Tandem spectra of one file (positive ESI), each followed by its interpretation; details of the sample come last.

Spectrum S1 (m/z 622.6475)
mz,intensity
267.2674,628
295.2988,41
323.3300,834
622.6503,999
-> Ion formula probably C41H84NO2+. Eluted at 24.7 min.
Peak assignments: m/z 267.2674 C18H35O+; m/z 295.2988 C20H39O+; m/z 323.3300 C22H43O+; m/z 622.6503 C41H84NO2+ precursor

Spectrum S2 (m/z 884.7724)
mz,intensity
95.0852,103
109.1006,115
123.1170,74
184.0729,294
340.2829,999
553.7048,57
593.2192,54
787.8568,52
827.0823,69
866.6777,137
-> Fragments with one fitting formula: 123.1170 C9H15+, 109.1006 C8H13+, 95.0852 C7H11+. Eluted at 24.6 min.

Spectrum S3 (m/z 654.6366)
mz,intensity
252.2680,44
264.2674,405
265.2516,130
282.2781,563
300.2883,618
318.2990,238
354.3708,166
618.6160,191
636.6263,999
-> Likely the lipid Cer 41:0;O3 (C41H83NO4, [M+H]+). Eluted at 24.8 min.
Peak assignments: m/z 252.2680 C17H34N+; m/z 264.2674 C18H34N+; m/z 265.2516 C18H33O+; m/z 282.2781 C18H36NO+; m/z 300.2883 C18H38NO2+; m/z 318.2990 C18H40NO3+; m/z 354.3708 C23H48NO+; m/z 618.6160 C41H80NO2+; m/z 636.6263 C41H82NO3+

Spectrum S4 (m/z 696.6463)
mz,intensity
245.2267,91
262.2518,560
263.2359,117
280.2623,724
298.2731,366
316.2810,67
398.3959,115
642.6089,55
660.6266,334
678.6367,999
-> Ion C43H86NO5+, likely [M+H]+ of C43H85NO5; structure open. Eluted at 24.8 min.
Peak assignments: m/z 262.2518 C18H32N+; m/z 263.2359 C18H31O+; m/z 280.2623 C18H34NO+; m/z 298.2731 C18H36NO2+; m/z 660.6266 C43H82NO3+; m/z 678.6367 C43H84NO4+

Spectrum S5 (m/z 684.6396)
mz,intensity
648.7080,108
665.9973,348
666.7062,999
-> Ion formula probably C42H84NO5+. The selected precursor is its M+2 isotope peak. Eluted at 24.6 min.

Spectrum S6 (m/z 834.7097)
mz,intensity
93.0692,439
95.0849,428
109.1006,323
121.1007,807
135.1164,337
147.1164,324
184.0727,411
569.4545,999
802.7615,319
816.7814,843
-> Fragments with one fitting formula: 147.1164 C11H15+, 135.1164 C10H15+, 121.1007 C9H13+, 109.1006 C8H13+, 95.0849 C7H11+, 93.0692 C7H9+. Eluted at 24.8 min.

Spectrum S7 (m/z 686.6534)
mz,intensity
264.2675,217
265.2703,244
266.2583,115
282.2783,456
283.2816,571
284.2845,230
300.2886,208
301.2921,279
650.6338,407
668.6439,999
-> Ion formula probably C42H86NO5+. The selected precursor is its M+2 isotope peak. Eluted at 24.8 min.

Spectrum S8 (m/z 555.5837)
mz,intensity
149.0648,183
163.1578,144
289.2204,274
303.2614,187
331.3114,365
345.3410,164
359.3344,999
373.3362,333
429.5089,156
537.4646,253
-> Ion formula C40H75+; adduct and structure open. A better scan would help confirm this. Much of the strong signal is not assigned to this ion. Eluted at 24.6 min.

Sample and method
Source given for the study: soil microbial community
Instrument: LTQ Orbitrap Velos Pro
Study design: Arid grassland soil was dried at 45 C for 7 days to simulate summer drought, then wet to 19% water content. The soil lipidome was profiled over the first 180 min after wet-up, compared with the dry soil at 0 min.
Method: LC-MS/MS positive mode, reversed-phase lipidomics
Time: 90 min after wet-up
Material: arid grassland soil
Treatment: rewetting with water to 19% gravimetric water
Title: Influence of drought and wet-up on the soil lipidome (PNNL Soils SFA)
Keywords: soil lipidomics, drought, wet-up
Repository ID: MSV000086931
